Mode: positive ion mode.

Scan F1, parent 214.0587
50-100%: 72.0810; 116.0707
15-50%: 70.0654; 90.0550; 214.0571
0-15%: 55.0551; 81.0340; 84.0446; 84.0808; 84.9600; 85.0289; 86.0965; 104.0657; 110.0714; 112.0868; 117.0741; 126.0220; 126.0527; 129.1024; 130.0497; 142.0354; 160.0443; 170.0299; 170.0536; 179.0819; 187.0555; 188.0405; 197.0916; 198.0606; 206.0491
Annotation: [M+K]+ of C6H13N3O3, probably Citrulline, NC(=O)NCCCC(N)C(=O)O. Likely class: Carboxylic acids and derivatives. Estimated probability 0.84. It comes off at 19 s.
Ranked candidates for C6H13N3O3 [M+K]+: 0.84 Citrulline, NC(=O)NCCCC(N)C(=O)O; 0.16 not listed

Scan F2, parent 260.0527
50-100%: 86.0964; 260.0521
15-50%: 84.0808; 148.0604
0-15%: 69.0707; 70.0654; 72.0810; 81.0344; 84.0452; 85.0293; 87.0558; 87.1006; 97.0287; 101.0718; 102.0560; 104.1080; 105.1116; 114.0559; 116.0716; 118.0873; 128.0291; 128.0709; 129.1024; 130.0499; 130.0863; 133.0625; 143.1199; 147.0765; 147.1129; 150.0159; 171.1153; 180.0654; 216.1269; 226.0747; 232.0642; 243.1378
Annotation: Ion formula probably C6H15NO8P+. The call may need more than this one scan. Estimated probability 0.67. It comes off at 19 s.
Ranked candidates for C6H14NO8P [M+H]+: 0.46 glycero-3-phosphoserine, NC(COP(=O)(O)OCC(O)CO)C(=O)O; 0.54 not listed

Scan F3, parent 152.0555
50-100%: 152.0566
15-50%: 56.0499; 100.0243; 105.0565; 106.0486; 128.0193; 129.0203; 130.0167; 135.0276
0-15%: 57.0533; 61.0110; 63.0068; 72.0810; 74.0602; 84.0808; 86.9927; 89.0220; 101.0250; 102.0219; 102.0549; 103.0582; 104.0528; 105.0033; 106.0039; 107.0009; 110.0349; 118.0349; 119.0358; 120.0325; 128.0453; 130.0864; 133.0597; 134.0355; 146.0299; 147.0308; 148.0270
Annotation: Ion formula C5H6N5O+; adduct and structure open. It comes off at 20 s.

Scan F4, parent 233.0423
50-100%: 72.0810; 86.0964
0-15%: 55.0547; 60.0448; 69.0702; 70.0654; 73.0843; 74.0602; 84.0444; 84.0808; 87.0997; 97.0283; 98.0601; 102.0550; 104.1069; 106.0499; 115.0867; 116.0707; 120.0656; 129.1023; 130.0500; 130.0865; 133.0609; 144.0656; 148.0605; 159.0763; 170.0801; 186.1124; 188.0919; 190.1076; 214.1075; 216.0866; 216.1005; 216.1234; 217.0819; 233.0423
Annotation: Low-mass fragments fit 84.0808 C5H10N+, 74.0602 C3H8NO+, 72.0810 C4H10N+. It comes off at 20 s.

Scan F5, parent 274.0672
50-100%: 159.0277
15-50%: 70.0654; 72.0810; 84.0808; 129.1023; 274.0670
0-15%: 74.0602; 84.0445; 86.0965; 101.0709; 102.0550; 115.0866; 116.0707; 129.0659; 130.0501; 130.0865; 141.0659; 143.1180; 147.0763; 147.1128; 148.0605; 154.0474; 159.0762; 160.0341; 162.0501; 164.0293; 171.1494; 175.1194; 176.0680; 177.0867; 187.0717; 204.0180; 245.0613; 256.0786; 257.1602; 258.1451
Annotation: Low-mass fragments fit 84.0808 C5H10N+, 72.0810 C4H10N+, 70.0654 C4H8N+. Candidate ion formulas, none certain: C9H12N3O7+, score 0.59. The first would be C9H11N3O7 as [M+H]+. It comes off at 20 s.

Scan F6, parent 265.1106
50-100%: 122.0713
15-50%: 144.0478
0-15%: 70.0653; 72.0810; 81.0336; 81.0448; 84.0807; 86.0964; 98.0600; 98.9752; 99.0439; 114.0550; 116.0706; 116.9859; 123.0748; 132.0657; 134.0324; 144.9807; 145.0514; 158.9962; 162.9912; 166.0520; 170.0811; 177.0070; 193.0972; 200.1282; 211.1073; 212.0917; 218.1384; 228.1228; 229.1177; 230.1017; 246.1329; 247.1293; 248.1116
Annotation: Ion formula C12H17N4OS+; adduct and structure open. Likely class: Diazines. A better scan would help confirm this. Estimated probability 0.97. It comes off at 21 s.

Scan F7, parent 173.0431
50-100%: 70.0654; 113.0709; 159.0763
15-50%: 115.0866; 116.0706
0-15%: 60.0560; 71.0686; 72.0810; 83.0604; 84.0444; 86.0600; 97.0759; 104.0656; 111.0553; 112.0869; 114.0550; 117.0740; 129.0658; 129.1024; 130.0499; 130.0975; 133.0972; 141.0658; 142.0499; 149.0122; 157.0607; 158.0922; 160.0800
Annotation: No annotation. It comes off at 22 s.

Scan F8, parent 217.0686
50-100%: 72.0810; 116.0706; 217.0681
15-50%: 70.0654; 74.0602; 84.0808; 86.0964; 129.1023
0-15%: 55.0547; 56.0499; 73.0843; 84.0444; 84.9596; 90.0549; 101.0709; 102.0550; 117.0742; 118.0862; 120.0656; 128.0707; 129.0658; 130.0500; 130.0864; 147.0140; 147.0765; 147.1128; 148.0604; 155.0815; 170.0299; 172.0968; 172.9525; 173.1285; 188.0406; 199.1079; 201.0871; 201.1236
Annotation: Low-mass fragments fit 84.0444 C4H6NO+, 74.0602 C3H8NO+, 70.0654 C4H8N+. It comes off at 22 s.

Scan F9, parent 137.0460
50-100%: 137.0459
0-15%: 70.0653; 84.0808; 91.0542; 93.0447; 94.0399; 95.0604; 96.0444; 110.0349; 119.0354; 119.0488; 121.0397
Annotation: Neutral losses: H2O to 119.0354, HCN to 110.0349, HNCO to 94.0399. Fragments: 119.0354 C5H3N4+, 110.0349 C4H4N3O+, 94.0399 C4H4N3+. Likely formula C5H4N4O ([M+H]+, ion C5H5N4O+). It comes off at 22 s.

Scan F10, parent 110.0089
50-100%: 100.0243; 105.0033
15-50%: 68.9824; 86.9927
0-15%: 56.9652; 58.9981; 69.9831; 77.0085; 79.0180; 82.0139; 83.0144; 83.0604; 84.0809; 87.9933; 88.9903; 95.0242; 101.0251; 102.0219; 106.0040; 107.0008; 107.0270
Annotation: Likely magnesium adduct ion: MgC3H4NO2+. Estimated probability 0.96. It comes off at 23 s.

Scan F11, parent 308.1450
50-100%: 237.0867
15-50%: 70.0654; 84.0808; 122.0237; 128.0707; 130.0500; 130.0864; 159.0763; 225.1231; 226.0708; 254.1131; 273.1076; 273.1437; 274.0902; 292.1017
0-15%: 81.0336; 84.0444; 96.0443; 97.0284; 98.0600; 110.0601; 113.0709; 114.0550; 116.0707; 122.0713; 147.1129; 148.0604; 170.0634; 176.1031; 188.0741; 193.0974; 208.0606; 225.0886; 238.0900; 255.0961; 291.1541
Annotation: Neutral losses: H2O + NH3 to 273.1076, 3 H2O to 254.1131, C5H8O4 to 176.1031. Low-mass fragments fit 159.0763 C6H11N2O3+, 84.0808 C5H10N+, 70.0654 C4H8N+. It comes off at 23 s.

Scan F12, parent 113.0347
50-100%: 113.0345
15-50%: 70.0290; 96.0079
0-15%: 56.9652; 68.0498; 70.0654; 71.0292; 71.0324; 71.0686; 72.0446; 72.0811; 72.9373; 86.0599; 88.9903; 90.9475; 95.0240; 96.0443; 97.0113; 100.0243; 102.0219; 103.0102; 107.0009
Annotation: Neutral losses: NH3 to 96.0079, H2O to 95.0240, HNCO to 70.0290. [M+H]+ of C4H4N2O2, probably Uracil, O=c1cc[nH]c(=O)[nH]1. Estimated probability 0.75. It comes off at 24 s.
Ranked candidates for C4H4N2O2 [M+H]+: 0.75 Uracil, O=c1cc[nH]c(=O)[nH]1; 0.25 not listed

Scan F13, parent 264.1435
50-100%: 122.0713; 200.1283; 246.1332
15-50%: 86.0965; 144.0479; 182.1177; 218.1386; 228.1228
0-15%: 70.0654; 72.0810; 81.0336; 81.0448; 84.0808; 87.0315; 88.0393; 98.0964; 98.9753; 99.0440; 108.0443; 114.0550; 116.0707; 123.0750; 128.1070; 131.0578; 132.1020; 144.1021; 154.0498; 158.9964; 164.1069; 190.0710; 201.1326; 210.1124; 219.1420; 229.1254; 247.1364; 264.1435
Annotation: Neutral losses: H2O to 246.1332, 2 H2O to 228.1228, CH2O2 to 218.1386, CH2O2 + H2O to 200.1283. Ion formula probably C11H22NO6+. Estimated probability 0.89. It comes off at 24 s.

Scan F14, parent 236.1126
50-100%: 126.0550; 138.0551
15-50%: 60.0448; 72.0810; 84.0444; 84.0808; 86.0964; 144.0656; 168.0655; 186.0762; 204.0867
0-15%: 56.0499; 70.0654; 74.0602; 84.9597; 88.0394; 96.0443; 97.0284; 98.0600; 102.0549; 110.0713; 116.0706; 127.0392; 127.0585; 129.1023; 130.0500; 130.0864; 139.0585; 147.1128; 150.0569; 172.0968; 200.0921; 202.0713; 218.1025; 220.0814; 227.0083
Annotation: Neutral losses: H2O to 218.1025, CH4O to 204.0867. [M+H]+ of C9H17NO6; probably Methyl 2-acetamido-2-deoxy-glucopyranoside, COC1OC(CO)C(O)C(O)C1NC(C)=O or a near isomer. Likely class: Organooxygen compounds. Estimated probability 0.80. It comes off at 25 s.
Ranked candidates for C9H17NO6 [M+H]+: 0.28 Methyl 2-acetamido-2-deoxy-glucopyranoside, COC1OC(CO)C(O)C(O)C1NC(C)=O; 0.04 COC1OC(CO)C(O)C(NC(C)=O)C1O; 0.03 COC1OC(C(O)CO)C(O)C1NC(C)=O; 0.65 not listed

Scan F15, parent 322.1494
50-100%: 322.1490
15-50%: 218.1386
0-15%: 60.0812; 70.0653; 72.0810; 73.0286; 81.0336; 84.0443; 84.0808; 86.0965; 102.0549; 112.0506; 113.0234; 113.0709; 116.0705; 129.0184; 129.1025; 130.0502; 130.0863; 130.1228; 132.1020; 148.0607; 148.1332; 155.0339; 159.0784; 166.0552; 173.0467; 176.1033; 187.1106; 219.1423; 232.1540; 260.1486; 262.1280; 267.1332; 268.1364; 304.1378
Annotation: Neutral losses: C2H4O2 to 262.1280. Ion formula probably C13H24NO8+. Estimated probability 0.76. It comes off at 26 s.

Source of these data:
Organism: Mus musculus
Mass spectrometer: Q-Exactive
Preparation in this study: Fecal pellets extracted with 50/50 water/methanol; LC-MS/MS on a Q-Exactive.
Genotype: LDLR knockout
Material: feces
Treatment: room air control
Cage: 11
Time: collection 7
Medium: high-fat diet
Latitude and longitude as deposited: 32.84 N, 117.26 W
Setting: On counter
Extract: 50/50 water/methanol
Dose: 4 weeks
Study: Mouse Fecal Metabolites
MassIVE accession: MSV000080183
